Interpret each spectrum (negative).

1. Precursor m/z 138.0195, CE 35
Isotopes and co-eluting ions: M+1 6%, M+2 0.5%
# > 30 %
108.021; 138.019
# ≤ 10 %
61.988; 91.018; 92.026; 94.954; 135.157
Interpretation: Likely formula C6H5NO3 ([M-H]-, ion C6H4NO3-). RT = 1372 s

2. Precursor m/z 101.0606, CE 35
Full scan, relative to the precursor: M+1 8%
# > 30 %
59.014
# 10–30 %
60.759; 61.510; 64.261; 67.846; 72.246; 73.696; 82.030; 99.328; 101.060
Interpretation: The ion is C5H9O2-. A better scan would help confirm this. RT = 1373 s

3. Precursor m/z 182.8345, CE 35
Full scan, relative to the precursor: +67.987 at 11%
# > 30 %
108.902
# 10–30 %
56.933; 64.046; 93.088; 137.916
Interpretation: Likely inorganic or metal-containing ion. RT = 1373 s

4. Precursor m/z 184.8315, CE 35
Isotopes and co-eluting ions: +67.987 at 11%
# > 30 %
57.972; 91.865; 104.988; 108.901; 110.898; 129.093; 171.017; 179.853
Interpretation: Likely inorganic or metal-containing ion. RT = 1373 s

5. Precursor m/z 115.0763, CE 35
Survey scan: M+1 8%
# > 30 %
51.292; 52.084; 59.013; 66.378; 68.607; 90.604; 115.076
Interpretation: Ion formula probably C6H11O2-. A better scan would help confirm this. Much of the strong signal is not assigned to this ion. RT = 1374 s

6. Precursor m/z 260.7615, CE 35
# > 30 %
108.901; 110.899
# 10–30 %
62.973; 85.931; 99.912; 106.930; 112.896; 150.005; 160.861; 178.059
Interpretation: Likely inorganic or metal-containing ion. RT = 1375 s

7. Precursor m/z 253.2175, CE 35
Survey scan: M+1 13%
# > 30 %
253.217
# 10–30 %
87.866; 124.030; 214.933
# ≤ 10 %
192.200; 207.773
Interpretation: Ion formula probably C16H29O2-. A better scan would help confirm this. RT = 1376 s

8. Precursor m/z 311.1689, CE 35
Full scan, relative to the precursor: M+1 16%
# > 30 %
183.012 [C8H7O3S- (C9H20 lost)]; 311.168 [C17H27O3S- (precursor)]
# ≤ 10 %
59.013 [C2H3O2-]; 64.009; 90.902; 125.010; 139.975; 152.012; 184.019 [C8H8O3S-•]; 302.251
Interpretation: Likely formula C17H28O3S ([M-H]-, ion C17H27O3S-). A better scan would help confirm this. RT = 1376 s.
Candidates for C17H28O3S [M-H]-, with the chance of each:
- 4-undecan-3-ylbenzenesulfonic acid, CCCCCCCCC(CC)c1ccc(S(=O)(=O)O)cc1: 0.12
- 4-undecan-6-ylbenzenesulfonic acid, CCCCCC(CCCCC)c1ccc(S(=O)(=O)O)cc1: 0.10
- C11-LAS, CCCCCCC(CCCC)c1ccc(S(=O)(=O)O)cc1: 0.06
- 4-undecan-2-ylbenzenesulfonic acid, CCCCCCCCCC(C)c1ccc(S(=O)(=O)O)cc1: 0.06
- none of these: 0.66

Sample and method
Organism: Vibrio cholerae
Acquired on: Thermo Fusion Orbitrap
Genotype: wild type
Material: bacterial cells
Method: hilic neg
Strain: N16961 background
Sample metadata: sample source: Bacterial origin
Dataset: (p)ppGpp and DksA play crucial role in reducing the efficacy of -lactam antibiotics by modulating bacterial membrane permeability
